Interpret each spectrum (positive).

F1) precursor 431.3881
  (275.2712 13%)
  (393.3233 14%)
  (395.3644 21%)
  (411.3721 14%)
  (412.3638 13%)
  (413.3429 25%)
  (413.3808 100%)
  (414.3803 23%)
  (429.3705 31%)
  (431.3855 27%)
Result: Best ion formula, uncertain: C29H51O2+. A better scan would help confirm this. Retention time: 5.7 min.

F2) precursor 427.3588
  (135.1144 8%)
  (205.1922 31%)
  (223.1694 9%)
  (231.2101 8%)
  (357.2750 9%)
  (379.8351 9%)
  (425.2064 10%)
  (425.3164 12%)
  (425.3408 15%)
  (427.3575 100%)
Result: Best ion formula, uncertain: C29H47O2+. A better scan would help confirm this. Retention time: 5.7 min.

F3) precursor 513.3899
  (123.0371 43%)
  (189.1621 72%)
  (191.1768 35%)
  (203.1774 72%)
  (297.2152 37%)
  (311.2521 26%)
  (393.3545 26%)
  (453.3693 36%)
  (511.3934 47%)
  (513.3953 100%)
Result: Composition C33H53O4+; not identified further. A better scan would help confirm this. Retention time: 5.7 min.

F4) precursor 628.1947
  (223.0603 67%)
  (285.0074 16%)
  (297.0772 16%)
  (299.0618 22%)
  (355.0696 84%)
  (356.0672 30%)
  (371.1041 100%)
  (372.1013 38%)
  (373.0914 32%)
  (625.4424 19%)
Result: Reads as siloxane background ion. (p = 0.95). Retention time: 5.7 min.

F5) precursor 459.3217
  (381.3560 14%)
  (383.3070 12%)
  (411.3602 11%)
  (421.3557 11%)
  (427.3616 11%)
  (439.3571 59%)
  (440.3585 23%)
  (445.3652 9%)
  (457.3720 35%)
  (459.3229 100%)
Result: Best ion formula, uncertain: C30H44NaO2+. Another ion of the same compound would help confirm this. Some main peaks are unassigned, so the spectrum may be mixed. Retention time: 5.7 min.

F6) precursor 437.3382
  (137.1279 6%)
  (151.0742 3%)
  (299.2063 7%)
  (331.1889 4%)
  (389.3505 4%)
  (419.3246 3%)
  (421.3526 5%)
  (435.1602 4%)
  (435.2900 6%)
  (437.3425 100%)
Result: Best ion formula, uncertain: C30H45O2+. A better scan would help confirm this. Retention time: 5.7 min.

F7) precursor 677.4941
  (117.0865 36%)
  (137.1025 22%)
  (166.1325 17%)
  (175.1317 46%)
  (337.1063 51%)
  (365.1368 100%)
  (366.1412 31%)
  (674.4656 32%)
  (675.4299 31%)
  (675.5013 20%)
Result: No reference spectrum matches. No formula scored well. Retention time: 5.8 min.

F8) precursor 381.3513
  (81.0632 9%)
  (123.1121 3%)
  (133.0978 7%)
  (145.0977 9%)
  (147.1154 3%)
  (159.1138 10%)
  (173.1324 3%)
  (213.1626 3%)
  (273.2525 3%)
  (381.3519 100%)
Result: Best ion formula, uncertain: C28H45+. Retention time: 5.8 min.

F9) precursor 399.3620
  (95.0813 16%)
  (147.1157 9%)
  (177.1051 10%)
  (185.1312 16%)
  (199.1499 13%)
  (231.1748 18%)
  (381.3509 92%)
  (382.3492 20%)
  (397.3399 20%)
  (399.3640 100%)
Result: Best ion formula, uncertain: C28H47O+. Class: Steroids and steroid derivatives. (p = 0.86). Retention time: 5.8 min.
Ranked candidates for C28H46O [M+H]+: Dihydrotachysterol, CC1CCC(O)CC1=CC=C1CCCC2(C)C1CCC2C(C)C=CC(C)C(C)C: 33%; fecosterol, C=C(CCC(C)C1CCC2C3=C(CCC21C)C1(C)CCC(O)CC1CC3)C(C)C: 7%; episterol, C=C(CCC(C)C1CCC2C3=CCC4CC(O)CCC4(C)C3CCC21C)C(C)C: 6%; CC(C)=CCCC(C)C1CCC2C3=C(CCC21C)C1(C)C(O)CCC(C)C1CC3: 3%; none of these: 51%

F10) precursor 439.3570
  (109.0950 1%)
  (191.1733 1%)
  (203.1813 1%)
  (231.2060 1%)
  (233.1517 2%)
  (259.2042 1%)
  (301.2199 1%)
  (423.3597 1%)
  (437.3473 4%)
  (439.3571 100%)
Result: Best ion formula, uncertain: C30H47O2+. A better scan would help confirm this. Retention time: 5.8 min.

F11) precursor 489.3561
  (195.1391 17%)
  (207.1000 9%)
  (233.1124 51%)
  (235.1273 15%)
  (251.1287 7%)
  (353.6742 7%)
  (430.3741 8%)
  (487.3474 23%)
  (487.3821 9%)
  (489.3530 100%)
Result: Assigned ions: 251.1287 C14H19O4+, 207.1000 C12H15O3+, 195.1391 C12H19O2+. Best ion formula, uncertain: C30H49O5+. Retention time: 5.9 min.

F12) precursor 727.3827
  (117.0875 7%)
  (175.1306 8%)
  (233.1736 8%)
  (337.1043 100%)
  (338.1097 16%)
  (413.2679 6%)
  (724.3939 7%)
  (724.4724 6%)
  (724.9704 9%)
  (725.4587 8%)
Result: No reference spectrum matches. No formula scored well. Retention time: 5.9 min.

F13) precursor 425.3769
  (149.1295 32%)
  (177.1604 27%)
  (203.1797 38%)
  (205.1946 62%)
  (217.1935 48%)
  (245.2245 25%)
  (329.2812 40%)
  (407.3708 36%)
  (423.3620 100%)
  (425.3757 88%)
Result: Peaks explained: 329.2812 C23H37O+, 217.1935 C16H25+, 205.1946 C15H25+, 203.1797 C15H23+. Composition C30H49O+; not identified further. Retention time: 5.9 min.

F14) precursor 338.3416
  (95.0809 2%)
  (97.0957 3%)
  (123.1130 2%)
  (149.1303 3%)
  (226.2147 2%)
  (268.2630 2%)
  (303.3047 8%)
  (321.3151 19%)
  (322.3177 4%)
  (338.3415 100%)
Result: A weak lead: FA 22:1 amide, C22H43NO, [M+H]+. (p = 0.57). Retention time: 5.9 min.

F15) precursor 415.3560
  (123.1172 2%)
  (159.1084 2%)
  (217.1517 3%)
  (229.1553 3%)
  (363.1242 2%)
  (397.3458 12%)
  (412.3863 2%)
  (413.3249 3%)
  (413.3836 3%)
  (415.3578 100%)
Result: Assigned ions: 397.3458 C28H45O+, 229.1553 C16H21O+, 123.1172 C9H15+. Best ion formula, uncertain: C28H47O2+. Retention time: 5.9 min.

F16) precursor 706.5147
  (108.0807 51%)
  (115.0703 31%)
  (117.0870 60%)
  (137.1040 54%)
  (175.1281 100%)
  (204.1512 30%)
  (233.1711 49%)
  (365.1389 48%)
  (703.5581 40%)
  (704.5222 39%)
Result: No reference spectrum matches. No formula scored well. By mass alone: 108.0807 C7H10N+. Retention time: 5.9 min.

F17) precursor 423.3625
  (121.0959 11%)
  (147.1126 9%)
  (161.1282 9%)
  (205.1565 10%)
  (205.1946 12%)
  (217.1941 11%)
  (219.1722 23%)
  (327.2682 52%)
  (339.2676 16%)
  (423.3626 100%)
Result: Ion C30H47O+, likely [M+H]+ of C30H46O; structure open. (p = 0.83). Retention time: 6.0 min.

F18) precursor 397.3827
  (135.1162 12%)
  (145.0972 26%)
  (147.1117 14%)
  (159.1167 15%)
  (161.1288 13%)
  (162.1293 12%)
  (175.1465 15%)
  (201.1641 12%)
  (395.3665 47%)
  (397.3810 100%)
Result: Peaks explained: 201.1641 C15H21+, 175.1465 C13H19+, 159.1167 C12H15+, 135.1162 C10H15+. Best ion formula, uncertain: C29H49+. Retention time: 6.0 min.

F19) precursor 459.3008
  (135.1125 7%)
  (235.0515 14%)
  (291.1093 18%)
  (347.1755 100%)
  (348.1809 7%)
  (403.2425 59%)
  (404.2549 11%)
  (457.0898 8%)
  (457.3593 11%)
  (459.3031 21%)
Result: Best ion formula, uncertain: C28H40N2NaO2+. Retention time: 6.0 min.

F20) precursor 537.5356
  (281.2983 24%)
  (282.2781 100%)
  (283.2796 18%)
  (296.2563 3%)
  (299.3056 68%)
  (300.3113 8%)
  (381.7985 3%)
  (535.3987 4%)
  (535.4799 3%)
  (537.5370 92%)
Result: Tentatively N-[2-(hexadecanoylamino)ethyl]hexadecanamide, CCCCCCCCCCCCCCCC(=O)NCCNC(=O)CCCCCCCCCCCCCCC or a related isomer (C34H68N2O2, [M+H]+). A better scan would help confirm this. (p = 0.62). Retention time: 6.0 min.
Ranked candidates for C34H68N2O2 [M+H]+: N-[2-(hexadecanoylamino)ethyl]hexadecanamide, CCCCCCCCCCCCCCCC(=O)NCCNC(=O)CCCCCCCCCCCCCCC: 62%; none of these: 38%

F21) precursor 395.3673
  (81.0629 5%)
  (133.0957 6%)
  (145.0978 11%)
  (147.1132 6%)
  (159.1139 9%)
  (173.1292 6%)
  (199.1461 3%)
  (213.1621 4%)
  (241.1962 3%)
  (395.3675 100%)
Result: Best ion formula, uncertain: C29H47+. A better scan would help confirm this. Retention time: 6.0 min.

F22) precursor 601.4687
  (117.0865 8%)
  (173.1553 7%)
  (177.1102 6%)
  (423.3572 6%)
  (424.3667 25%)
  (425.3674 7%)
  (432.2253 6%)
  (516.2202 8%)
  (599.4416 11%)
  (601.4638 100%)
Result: Composition C32H66NaO8+; not identified further. Another ion of the same compound would help confirm this. Retention time: 6.0 min.

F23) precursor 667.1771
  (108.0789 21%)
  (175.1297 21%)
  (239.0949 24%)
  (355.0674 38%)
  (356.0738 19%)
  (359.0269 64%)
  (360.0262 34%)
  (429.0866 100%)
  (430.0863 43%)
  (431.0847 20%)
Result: Reads as siloxane background ion. (p = 0.95). Retention time: 6.1 min.

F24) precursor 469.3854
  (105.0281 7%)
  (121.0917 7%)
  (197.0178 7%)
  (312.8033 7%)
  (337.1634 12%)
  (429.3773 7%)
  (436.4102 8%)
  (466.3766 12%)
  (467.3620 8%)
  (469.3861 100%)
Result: Best ion formula, uncertain: C26H54NaO5+. Another ion of the same compound would help confirm this. Retention time: 6.1 min.

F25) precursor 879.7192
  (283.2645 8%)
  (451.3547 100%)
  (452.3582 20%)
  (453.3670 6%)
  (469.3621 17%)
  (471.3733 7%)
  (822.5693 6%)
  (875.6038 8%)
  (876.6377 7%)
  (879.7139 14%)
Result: Best ion formula, uncertain: C58H96NaO4+. A better scan would help confirm this. (p = 0.87). Retention time: 6.1 min.

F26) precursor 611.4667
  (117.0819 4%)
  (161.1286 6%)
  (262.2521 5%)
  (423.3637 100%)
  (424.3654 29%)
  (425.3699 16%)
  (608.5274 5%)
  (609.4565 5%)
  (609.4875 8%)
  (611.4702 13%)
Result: Ion C39H63O5+, likely [M+H]+ of C39H62O5; structure open. A better scan would help confirm this. (p = 0.81). Retention time: 6.2 min.

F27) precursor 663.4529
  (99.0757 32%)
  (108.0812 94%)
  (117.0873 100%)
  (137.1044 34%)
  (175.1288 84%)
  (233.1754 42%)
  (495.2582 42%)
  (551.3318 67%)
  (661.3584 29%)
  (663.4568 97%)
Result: Composition C42H64O4P+; not identified further. A better scan would help confirm this. Some main peaks are unassigned, so the spectrum may be mixed. Retention time: 6.2 min.

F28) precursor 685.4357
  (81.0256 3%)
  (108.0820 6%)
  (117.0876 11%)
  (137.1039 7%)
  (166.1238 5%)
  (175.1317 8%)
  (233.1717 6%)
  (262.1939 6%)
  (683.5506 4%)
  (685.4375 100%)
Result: Composition C42H63NaO4P+; not identified further. Another ion of the same compound would help confirm this. Retention time: 6.3 min.

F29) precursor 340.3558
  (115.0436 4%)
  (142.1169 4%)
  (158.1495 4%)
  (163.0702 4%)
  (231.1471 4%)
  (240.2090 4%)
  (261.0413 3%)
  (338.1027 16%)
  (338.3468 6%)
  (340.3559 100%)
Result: Best ion formula, uncertain: C22H46NO+. A better scan would help confirm this. Retention time: 6.3 min.

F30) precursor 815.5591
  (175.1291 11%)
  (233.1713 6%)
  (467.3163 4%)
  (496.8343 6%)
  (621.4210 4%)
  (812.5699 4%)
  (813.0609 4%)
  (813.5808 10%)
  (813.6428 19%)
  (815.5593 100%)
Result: Best ion formula, uncertain: C46H81NaO8P+. Another ion of the same compound would help confirm this. Retention time: 6.3 min.

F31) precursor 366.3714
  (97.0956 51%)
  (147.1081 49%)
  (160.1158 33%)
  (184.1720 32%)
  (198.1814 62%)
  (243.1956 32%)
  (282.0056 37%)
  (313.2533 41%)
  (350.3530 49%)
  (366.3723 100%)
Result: Best ion formula, uncertain: C24H48NO+. A better scan would help confirm this. Retention time: 6.3 min.

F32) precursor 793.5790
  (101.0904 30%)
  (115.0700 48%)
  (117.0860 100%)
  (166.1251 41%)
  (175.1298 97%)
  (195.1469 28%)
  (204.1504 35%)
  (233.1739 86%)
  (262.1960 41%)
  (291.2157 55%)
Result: Best ion formula, uncertain: C44H83NaO8P+. Another ion of the same compound would help confirm this. Some main peaks are unassigned, so the spectrum may be mixed. Retention time: 6.3 min.

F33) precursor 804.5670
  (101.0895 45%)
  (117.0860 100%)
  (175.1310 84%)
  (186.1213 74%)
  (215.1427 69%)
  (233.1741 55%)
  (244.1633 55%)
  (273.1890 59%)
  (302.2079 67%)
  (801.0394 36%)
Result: Best ion formula, uncertain: C45H79N3O7P+. Another ion of the same compound would help confirm this. (p = 0.59). Retention time: 6.4 min.

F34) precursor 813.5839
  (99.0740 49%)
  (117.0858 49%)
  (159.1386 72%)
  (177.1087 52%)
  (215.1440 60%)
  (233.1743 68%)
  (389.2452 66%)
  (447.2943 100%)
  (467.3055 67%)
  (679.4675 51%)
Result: Best ion formula, uncertain: C47H83NaO7P+. Another ion of the same compound would help confirm this. Retention time: 6.4 min.

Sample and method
Source: Homo sapiens
Mass spectrometer: maXis
Material: skin
Clinical group: healthy
Dataset: DrugMetabolism
Tags: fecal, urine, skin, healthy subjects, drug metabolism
